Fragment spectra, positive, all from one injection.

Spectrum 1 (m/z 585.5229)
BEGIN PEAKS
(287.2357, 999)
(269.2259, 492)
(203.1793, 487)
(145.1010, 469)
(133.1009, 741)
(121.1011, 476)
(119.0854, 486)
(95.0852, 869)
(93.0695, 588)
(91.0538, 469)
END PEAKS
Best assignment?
Likely formula C39H68O3 ([M+H]+, ion C39H69O3+). (p = 0.72). It comes off at 47.6 min.
Fragment ions: 91.0538 C7H7+; 93.0695 C7H9+; 95.0852 C7H11+; 119.0854 C9H11+; 121.1011 C9H13+; 133.1009 C10H13+; 145.1010 C11H13+; 203.1793 C15H23+; 269.2259 C20H29+; 287.2357 C20H31O+
Possible structures for C39H68O3 [M+H]+ (probability): nonadecanoyl (5Z,8Z,11Z,14Z)-icosa-5,8,11,14-tetraenoate, CCCCCC=CCC=CCC=CCC=CCCCC(=O)OC(=O)CCCCCCCCCCCCCCCCCC, p=0.23; CCCCCC=CCC=CCC=CCC=CCCCC(=O)OCC(=O)CCCCCCCCCCCCCCCCC (in silico), p=0.03; not listed, p=0.74

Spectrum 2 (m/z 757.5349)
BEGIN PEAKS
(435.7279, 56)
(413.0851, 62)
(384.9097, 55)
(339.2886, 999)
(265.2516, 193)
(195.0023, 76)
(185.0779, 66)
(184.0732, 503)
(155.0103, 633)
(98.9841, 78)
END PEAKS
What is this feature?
Ranked ion formulas (unconfirmed): C40H79NaO9P+ (score 0.21, explains 76%). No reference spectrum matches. It comes off at 47.7 min.

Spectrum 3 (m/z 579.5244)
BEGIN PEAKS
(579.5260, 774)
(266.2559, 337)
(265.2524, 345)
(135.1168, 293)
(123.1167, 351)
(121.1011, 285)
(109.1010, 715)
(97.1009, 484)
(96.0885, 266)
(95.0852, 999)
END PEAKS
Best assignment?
Fragments with one fitting formula: 135.1168 C10H15+, 123.1167 C9H15+, 121.1011 C9H13+, 109.1010 C8H13+, 97.1009 C7H13+, 95.0852 C7H11+. No confident formula. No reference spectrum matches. It comes off at 48.3 min.

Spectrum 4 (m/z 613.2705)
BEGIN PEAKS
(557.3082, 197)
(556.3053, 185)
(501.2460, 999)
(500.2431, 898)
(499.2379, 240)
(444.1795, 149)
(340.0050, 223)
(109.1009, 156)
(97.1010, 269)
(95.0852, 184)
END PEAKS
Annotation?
Fragments with one fitting formula: 109.1009 C8H13+, 97.1010 C7H13+, 95.0852 C7H11+. No confident formula. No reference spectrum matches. It comes off at 48.6 min.

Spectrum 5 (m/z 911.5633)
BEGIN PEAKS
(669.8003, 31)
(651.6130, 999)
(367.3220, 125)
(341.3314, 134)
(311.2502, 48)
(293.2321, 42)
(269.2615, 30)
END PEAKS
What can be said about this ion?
Composition C49H84O13P+; not identified further. A better scan would help confirm this. It comes off at 49.3 min.

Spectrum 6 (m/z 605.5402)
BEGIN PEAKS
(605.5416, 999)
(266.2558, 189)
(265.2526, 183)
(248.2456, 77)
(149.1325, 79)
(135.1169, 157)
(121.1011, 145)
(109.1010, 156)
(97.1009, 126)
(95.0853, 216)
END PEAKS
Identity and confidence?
Best ion formula, uncertain: C39H71O4+. It comes off at 49.4 min.

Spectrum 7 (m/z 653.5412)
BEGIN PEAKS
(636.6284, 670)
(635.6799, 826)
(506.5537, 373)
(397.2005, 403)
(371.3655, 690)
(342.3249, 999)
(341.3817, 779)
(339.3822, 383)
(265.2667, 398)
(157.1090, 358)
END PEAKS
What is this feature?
Best ion formula, uncertain: C43H71O4+. The selected precursor is its M+2 isotope peak. It comes off at 49.5 min.

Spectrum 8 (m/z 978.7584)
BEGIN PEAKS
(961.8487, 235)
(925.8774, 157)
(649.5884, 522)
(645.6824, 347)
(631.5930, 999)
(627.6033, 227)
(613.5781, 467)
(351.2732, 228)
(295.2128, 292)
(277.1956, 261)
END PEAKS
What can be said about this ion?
Best ion formula, uncertain: C57H104NO11+. A better scan would help confirm this. It comes off at 49.6 min.

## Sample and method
Sample origin: Homo sapiens
Acquired on: LTQ Orbitrap Velos
This injection: method: lipidomics, positive mode; treatment: mock infection; material: Calu-3 2B4 cells; time: 24 hours
Title: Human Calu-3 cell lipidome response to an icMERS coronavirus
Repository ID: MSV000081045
